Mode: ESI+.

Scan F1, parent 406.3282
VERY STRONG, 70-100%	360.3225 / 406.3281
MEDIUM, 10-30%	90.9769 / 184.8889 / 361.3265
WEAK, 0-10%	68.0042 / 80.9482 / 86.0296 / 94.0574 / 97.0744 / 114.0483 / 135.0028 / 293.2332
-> Neutral losses: CH2O2 to 360.3225. Likely formula C23H45NO3 ([M+Na]+, ion C23H45NNaO3+). This ion alone may not settle the call. Observed at 7.0 min.

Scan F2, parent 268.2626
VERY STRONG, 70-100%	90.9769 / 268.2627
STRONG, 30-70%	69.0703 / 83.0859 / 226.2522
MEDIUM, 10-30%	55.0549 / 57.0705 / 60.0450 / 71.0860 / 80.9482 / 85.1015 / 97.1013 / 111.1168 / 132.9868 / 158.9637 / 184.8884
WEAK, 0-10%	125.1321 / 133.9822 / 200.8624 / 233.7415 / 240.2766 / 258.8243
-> Neutral losses: C2H2O to 226.2522. Tentative composition C17H34NO+. Observed at 6.9 min.
Possible structures for C17H33NO [M+H]+ (probability): N-[(E)-pentadec-2-enyl]acetamide, CCCCCCCCCCCCC=CCNC(C)=O (0.37); something else (0.63)

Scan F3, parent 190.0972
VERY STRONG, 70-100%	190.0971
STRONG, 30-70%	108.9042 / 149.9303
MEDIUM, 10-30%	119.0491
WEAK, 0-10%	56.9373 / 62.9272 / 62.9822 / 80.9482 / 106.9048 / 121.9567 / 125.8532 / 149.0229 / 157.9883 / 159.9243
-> Reads as inorganic or metal-containing ion. A better scan would help confirm this. Observed at 7.0 min.

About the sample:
Organism or sample type: Homo sapiens
Mass spectrometer: Q Exactive
Material: blood plasma
Project: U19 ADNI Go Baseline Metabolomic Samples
Keywords: plasma
Accession: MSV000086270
